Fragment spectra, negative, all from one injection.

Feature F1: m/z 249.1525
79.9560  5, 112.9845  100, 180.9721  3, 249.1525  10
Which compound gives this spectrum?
The ion is C12H25O3S-. Some main peaks are unassigned, so the spectrum may be mixed. The spectrum may be mixed. Elutes at 7.9 min. Energy setting: 40.

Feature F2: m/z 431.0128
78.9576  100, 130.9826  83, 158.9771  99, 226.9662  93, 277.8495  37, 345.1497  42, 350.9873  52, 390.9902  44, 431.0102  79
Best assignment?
Reads as inorganic or metal-containing ion. (p = 0.80) The spectrum may be mixed. Elutes at 7.9 min. Energy setting: 40.

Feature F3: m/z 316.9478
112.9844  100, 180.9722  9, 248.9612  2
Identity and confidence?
Probably not a sample metabolite as such: salt cluster ion, C5HO6F6Na2-. (p = 0.95). Elutes at 7.9 min. Energy setting: 40.

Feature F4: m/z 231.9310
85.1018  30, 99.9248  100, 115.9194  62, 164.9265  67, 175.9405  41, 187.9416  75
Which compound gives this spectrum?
Reads as inorganic or metal-containing ion. (p = 0.80). Elutes at 7.9 min. Energy setting: 40.

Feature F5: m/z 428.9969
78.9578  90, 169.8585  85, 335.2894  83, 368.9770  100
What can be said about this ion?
Reads as inorganic or metal-containing ion. (p = 0.65) The spectrum may be mixed. Elutes at 7.9 min. Energy setting: 40.

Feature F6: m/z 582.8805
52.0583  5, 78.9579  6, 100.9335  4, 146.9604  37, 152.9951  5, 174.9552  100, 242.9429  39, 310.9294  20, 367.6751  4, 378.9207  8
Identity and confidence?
Reads as inorganic or metal-containing ion. (p = 0.80). Elutes at 7.9 min. Energy setting: 40.

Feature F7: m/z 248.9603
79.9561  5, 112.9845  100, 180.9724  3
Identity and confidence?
Probably not a sample metabolite as such: salt cluster ion, C4O4F6Na-. (p = 0.97). Elutes at 7.9 min. Energy setting: 40.

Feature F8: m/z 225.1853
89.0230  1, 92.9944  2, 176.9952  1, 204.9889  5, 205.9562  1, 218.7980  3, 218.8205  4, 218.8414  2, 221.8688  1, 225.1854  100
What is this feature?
Best ion formula, uncertain: C14H25O2-. Elutes at 7.9 min. Energy setting: 40.

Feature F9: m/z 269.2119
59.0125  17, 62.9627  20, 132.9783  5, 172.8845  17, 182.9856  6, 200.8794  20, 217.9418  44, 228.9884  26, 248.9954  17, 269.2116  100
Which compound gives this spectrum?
The ion is C16H29O3-. May be an in-source fragment. Elutes at 7.9 min. Energy setting: 40.

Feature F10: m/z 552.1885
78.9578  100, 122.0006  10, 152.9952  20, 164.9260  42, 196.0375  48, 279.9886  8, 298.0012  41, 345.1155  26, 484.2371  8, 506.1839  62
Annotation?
Losses from the precursor: CH2O2 to 506.1839. Elutes at 7.9 min. Energy setting: 40.

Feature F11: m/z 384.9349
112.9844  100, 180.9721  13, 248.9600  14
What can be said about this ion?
Probably not a sample metabolite as such: salt cluster ion, C6O6F9Na2-. (p = 0.96). Elutes at 7.9 min. Energy setting: 40.

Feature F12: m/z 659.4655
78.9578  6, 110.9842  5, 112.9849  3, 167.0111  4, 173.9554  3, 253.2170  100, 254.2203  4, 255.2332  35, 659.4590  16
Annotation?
Likely formula C36H69O8P ([M-H]-, ion C36H68O8P-). Likely class: Glycerophospholipids. (p = 0.99). Elutes at 7.9 min. Energy setting: 40.
Structure candidates for C36H69O8P [M-H]-, most likely first: CCCCC=CCCCCCCCCCC(=O)OC(COC(=O)CCCCCCCCCCCCCCC)COP(=O)(O)OC, p=0.29; not listed, p=0.71
Peak formulas, by exact mass: 78.9578 = O3P-; 110.9842 = CH4O4P-; 253.2170 = C16H29O2-; 255.2332 = C16H31O2-; 659.4590 = C36H68O8P- precursor

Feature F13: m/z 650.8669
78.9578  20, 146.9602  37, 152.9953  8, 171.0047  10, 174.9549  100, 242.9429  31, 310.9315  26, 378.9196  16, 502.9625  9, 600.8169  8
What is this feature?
Reads as inorganic or metal-containing ion. (p = 0.80). Elutes at 7.9 min. Energy setting: 40.

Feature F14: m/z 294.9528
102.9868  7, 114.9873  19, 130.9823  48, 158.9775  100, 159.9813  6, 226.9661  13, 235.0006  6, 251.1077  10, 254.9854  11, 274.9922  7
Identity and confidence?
Reads as inorganic or metal-containing ion. (p = 0.80). Elutes at 7.9 min. Energy setting: 40.

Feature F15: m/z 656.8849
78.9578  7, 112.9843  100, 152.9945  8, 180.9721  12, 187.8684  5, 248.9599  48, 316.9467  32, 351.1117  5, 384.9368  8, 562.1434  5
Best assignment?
Reads as inorganic or metal-containing ion. (p = 0.80). Elutes at 7.9 min. Energy setting: 40.

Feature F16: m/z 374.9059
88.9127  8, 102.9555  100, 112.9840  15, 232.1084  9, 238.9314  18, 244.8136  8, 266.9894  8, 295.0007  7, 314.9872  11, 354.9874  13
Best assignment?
Reads as inorganic or metal-containing ion. This scan alone may not settle the call. (p = 0.78). Elutes at 7.9 min. Energy setting: 40.

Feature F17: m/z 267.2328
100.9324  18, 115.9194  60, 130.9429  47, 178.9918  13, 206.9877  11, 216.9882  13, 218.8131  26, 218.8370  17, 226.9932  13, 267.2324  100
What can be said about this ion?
The ion is C17H31O2-. Some main peaks are unassigned, so the spectrum may be mixed. The spectrum may be mixed. Elutes at 7.9 min. Energy setting: 40.

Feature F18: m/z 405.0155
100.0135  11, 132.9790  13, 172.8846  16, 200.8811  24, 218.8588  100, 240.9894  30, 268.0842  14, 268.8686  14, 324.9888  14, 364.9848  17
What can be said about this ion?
Reads as inorganic or metal-containing ion. (p = 0.65) The spectrum may be mixed. Elutes at 7.9 min. Energy setting: 40.

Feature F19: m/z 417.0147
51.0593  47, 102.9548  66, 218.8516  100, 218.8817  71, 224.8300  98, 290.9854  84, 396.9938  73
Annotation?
Reads as inorganic or metal-containing ion. (p = 0.65) The spectrum may be mixed. Elutes at 7.9 min. Energy setting: 40.

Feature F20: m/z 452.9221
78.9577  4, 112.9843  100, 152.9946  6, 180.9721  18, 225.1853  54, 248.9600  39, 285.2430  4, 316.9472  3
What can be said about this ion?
Probably not a sample metabolite as such: salt cluster ion, C7H7O14Na6-. (p = 0.90). Elutes at 7.9 min. Energy setting: 40.

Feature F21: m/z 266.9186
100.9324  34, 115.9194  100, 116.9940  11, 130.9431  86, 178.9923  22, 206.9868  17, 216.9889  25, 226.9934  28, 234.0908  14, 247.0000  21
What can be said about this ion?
Reads as metal adduct ion. (p = 0.61) The spectrum may be mixed. Elutes at 7.9 min. Energy setting: 40.

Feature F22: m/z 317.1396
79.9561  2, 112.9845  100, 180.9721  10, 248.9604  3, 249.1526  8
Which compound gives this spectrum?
Tentatively 1-dodecanesulfonic acid, CCCCCCCCCCCCS(=O)(=O)O or a related isomer (C12H26O3S, [M-H+HCOONa]-). Likely class: Organic sulfonic acids and derivatives. This ion alone may not settle the call. (p = 0.68) The spectrum may be mixed. Elutes at 7.9 min. Energy setting: 40.
Peak formulas, by exact mass: 112.9845 = C2H2NaO4-; 249.1526 = C12H25O3S- loss of CHNaO2

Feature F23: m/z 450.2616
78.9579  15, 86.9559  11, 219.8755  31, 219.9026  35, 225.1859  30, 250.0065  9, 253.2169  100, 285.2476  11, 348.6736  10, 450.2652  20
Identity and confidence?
Tentatively the lipid LPE 16:1 (C21H42NO7P, [M-H]-). (p = 0.69) The spectrum may be mixed. Elutes at 7.9 min. Energy setting: 40.
Peak formulas, by exact mass: 78.9579 = O3P-; 225.1859 = C14H25O2-; 253.2169 = C16H29O2- loss of C5H12NO5P; 450.2652 = C21H41NO7P- precursor

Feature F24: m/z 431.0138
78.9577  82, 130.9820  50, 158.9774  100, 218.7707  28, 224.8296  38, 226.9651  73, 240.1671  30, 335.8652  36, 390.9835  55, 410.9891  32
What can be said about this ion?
Reads as inorganic or metal-containing ion. (p = 0.80) The spectrum may be mixed. Elutes at 7.9 min. Energy setting: 40.

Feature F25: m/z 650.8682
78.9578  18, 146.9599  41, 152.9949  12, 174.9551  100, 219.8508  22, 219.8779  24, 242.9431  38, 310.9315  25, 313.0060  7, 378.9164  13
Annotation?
Reads as inorganic or metal-containing ion. (p = 0.80). Elutes at 7.9 min. Energy setting: 40.

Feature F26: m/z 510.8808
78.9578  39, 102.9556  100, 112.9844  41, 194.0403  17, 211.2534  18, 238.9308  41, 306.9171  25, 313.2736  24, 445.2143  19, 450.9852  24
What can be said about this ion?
Reads as inorganic or metal-containing ion. (p = 0.65). Elutes at 7.9 min. Energy setting: 40.

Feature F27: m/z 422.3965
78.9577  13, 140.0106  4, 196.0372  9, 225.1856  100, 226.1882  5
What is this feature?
Candidate ion formulas, none certain: C27H52NO2- (41% of fragment height). The spectrum may be mixed. Elutes at 8.0 min. Energy setting: 40.

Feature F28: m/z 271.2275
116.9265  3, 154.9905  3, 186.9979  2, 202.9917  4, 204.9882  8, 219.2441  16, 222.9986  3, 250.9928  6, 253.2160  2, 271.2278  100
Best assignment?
Best ion formula, uncertain: C16H31O3-. Elutes at 8.0 min. Energy setting: 40.

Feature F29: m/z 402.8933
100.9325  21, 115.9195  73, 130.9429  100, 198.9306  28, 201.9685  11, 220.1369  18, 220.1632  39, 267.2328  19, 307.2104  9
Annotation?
Reads as inorganic or metal-containing ion. (p = 0.80). Elutes at 8.0 min. Energy setting: 40.

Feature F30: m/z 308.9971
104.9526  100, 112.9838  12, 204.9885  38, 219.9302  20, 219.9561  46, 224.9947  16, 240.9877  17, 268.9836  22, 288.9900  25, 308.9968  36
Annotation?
Best ion formula, uncertain: C12H3F6O3-. Some main peaks are unassigned, so the spectrum may be mixed. The spectrum may be mixed. Elutes at 8.0 min. Energy setting: 40.

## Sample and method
Source: Edwardsiella tarda
Instrument: Agilent 6470A
Preparation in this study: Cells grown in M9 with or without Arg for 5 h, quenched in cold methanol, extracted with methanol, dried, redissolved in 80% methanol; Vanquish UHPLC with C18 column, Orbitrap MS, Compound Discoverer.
Medium: M9 minimal medium
Strain: ATCC 15947
Time: 5 h
Material: Bacterial cells
Treatment: exogenous L-arginine
Study: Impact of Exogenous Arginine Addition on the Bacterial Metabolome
